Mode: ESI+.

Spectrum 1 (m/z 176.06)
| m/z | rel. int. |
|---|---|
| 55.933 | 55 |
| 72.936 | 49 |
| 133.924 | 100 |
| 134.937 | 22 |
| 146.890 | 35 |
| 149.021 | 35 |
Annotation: Likely inorganic or metal-containing ion. A better scan would help confirm this. (p = 0.78). Retention time: 0.0 min.

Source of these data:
Species: Mus musculus
Acquired on: ABI Sciex 5600 TripleTOF
Study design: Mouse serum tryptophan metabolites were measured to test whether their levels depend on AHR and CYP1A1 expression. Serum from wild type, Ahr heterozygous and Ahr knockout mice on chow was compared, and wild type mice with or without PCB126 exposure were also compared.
Genotype: wild type
Material: serum
Treatment: PCB126
Run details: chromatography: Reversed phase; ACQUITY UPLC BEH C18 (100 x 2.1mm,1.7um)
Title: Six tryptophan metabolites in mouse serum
